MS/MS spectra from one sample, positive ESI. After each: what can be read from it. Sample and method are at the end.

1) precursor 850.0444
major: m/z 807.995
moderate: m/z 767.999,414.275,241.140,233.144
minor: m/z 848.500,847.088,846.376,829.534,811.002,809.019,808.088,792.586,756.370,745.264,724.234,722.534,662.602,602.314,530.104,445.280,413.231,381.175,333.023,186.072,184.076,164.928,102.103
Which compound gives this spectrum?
Precursor loses C3H6 to 807.995. Small ions: 102.103 C4H12N3+. No formula scored well. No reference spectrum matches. Observed at 6.9 min.

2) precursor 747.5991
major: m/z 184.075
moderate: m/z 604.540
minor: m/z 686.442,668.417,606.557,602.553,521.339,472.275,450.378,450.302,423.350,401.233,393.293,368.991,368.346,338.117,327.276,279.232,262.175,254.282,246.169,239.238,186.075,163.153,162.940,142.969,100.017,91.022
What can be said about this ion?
Fragments: 604.540 C35H75NO4P+, 521.339 C25H50N2O7P+, 279.232 C18H31O2+, 186.075 C8H12NO4+. Best ion formula, uncertain: C41H84N2O7P+. Observed at 9.0 min.

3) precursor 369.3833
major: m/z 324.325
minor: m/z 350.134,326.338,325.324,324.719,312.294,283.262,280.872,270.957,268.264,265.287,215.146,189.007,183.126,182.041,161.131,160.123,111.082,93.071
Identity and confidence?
Precursor loses C2H7N to 324.325. Best ion formula, uncertain: C23H49N2O+. Observed at 9.3 min.
Structure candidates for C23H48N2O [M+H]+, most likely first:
Stearamidopropyl dimethylamine, CCCCCCCCCCCCCCCCCC(=O)NCCCN(C)C (0.39)
N-[3-(dimethylamino)propyl]-16-methylheptadecanamide, CC(C)CCCCCCCCCCCCCCC(=O)NCCCN(C)C (0.05)
none of these (0.56)

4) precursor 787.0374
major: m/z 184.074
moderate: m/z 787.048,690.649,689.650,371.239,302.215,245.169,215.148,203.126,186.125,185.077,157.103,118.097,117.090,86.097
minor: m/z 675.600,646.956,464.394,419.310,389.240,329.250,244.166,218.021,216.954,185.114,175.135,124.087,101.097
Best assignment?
Small ions: 118.097 C4H12N3O+, 101.097 C6H13O+, 86.097 C5H12N+. No formula scored well. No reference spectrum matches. Observed at 9.8 min.

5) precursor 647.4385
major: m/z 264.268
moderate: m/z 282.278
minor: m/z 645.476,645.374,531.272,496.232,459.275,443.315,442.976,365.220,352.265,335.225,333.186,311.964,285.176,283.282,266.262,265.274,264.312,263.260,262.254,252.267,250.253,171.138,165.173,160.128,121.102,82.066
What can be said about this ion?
Small ions: 121.102 C9H13+, 82.066 C5H8N+. No formula scored well. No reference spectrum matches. Observed at 10.4 min.

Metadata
Organism listed for the study: Homo sapiens
Mass spectrometer: maXis
Preparation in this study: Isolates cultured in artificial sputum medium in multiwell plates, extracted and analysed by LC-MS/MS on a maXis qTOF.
Medium: artificial sputum medium
Material: culture
Project: CF Strains ASM Media
Keywords: Cystic Fibrosis, isolates, pathogen
